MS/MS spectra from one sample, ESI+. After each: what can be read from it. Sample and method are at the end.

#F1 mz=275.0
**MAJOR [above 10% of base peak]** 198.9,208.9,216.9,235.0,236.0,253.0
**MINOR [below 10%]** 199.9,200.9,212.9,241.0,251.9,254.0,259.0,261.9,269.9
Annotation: Likely inorganic or metal-containing ion. (p = 0.65). It comes off at 131 s.

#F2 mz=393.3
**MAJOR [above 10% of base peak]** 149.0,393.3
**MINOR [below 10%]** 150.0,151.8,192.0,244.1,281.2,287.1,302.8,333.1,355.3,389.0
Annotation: Best ion formula, uncertain: C24H41O4+. A better scan would help confirm this. It comes off at 530 s.

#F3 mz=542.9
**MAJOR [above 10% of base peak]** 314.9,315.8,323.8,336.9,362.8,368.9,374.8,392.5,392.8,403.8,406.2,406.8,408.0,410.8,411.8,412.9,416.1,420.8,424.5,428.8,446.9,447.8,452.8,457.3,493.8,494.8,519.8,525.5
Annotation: Likely inorganic or metal-containing ion. (p = 0.65). It comes off at 102 s.

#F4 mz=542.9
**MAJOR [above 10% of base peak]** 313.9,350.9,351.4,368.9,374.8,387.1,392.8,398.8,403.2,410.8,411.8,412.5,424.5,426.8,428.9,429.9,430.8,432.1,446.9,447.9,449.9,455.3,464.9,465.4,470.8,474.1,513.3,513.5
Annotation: Likely inorganic or metal-containing ion. (p = 0.65). It comes off at 785 s.

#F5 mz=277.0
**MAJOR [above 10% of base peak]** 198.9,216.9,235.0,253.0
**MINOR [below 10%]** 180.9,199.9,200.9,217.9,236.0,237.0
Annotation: Likely inorganic or metal-containing ion. (p = 0.80). It comes off at 760 s.

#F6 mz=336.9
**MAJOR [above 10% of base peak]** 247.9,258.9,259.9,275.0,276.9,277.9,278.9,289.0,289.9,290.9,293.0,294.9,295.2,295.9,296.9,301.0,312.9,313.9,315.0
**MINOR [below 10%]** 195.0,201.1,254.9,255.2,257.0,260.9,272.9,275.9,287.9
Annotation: Likely inorganic or metal-containing ion. (p = 0.65). It comes off at 128 s.

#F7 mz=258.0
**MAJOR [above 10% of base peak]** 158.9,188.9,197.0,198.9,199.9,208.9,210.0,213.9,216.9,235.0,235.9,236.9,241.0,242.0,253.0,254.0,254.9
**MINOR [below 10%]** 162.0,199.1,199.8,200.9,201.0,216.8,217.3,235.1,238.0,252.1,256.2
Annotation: Likely inorganic or metal-containing ion. (p = 0.65). It comes off at 67 s.

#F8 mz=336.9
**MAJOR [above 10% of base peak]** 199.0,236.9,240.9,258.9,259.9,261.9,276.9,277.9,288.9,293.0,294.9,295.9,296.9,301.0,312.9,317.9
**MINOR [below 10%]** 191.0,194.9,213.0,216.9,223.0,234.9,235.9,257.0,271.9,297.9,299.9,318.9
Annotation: Likely inorganic or metal-containing ion. (p = 0.65). It comes off at 766 s.

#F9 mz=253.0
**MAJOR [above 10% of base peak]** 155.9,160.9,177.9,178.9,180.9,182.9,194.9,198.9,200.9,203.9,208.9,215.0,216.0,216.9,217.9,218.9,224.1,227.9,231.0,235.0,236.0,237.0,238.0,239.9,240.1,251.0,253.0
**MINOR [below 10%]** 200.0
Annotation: Likely inorganic or metal-containing ion. (p = 0.65). It comes off at 100 s.

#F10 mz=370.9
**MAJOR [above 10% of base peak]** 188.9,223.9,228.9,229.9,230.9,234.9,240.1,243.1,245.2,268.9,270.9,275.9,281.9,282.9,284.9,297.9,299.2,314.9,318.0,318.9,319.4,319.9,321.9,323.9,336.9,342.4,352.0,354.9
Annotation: Likely inorganic or metal-containing ion. (p = 0.65). It comes off at 252 s.

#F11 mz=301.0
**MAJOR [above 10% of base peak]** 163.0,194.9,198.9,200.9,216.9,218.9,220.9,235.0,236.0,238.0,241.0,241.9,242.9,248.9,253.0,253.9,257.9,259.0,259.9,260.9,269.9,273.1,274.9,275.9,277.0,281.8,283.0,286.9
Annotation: Likely inorganic or metal-containing ion. (p = 0.65). It comes off at 750 s.

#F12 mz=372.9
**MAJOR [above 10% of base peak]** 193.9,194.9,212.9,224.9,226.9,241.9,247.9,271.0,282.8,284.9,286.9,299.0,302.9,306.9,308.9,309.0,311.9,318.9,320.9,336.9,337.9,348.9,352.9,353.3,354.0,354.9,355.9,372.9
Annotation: Likely inorganic or metal-containing ion. (p = 0.65). It comes off at 177 s.

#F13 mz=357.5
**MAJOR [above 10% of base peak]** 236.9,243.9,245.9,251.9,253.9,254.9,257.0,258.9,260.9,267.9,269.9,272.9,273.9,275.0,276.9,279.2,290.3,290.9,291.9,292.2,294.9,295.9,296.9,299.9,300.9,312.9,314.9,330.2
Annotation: Likely inorganic or metal-containing ion. (p = 0.65). It comes off at 72 s.

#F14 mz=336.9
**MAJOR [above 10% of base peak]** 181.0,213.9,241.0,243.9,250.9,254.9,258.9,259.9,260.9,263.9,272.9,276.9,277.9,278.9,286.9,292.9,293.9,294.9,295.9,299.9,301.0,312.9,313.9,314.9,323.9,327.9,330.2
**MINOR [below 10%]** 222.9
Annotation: Likely inorganic or metal-containing ion. (p = 0.65). It comes off at 179 s.

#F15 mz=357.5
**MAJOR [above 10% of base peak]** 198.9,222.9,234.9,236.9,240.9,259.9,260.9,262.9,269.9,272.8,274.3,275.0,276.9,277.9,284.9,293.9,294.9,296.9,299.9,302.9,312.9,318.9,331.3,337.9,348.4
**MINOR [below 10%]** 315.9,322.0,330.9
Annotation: Likely inorganic or metal-containing ion. (p = 0.65). It comes off at 762 s.

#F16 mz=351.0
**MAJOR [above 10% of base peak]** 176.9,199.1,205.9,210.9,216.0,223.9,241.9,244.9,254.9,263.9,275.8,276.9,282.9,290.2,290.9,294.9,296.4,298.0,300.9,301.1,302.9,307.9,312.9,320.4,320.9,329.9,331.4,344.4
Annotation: Likely inorganic or metal-containing ion. (p = 0.65). It comes off at 788 s.

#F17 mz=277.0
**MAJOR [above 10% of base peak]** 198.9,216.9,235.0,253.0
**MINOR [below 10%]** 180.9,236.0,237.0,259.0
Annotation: Likely inorganic or metal-containing ion. (p = 0.80). It comes off at 772 s.

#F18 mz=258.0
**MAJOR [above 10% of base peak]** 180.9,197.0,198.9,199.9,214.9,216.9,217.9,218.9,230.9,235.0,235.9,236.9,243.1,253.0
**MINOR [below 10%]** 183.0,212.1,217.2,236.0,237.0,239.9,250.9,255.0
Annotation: Likely inorganic or metal-containing ion. (p = 0.65). It comes off at 189 s.

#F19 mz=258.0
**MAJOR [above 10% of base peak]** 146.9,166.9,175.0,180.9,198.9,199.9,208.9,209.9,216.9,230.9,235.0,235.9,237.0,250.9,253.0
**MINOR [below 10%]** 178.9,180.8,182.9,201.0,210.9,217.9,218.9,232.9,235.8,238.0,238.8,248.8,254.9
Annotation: Likely inorganic or metal-containing ion. (p = 0.65). It comes off at 743 s.

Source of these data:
Source: Cyanobacteria
Acquired on: microTOF LC
Preparation in this study: Crude extracts and 75% and 100% MeOH fractions after C8 chromatography; analysed by LC-MS on a microTOF LC instrument.
Study design: Extracts of freshwater cyanobacteria strains from a culture collection were profiled by LC-MS. Crude extracts and selected fractions (75% and 100% MeOH) after C8 chromatography were analysed. No explicit comparison is designed.
Setting: freshwater
Method: microTOF LC
Material: culture extract
Study: Freshwater Cyanobacteria Crudes and Fractions University of Hawaii at Manoa
Tags: Freshwater Cyanobacteria
MassIVE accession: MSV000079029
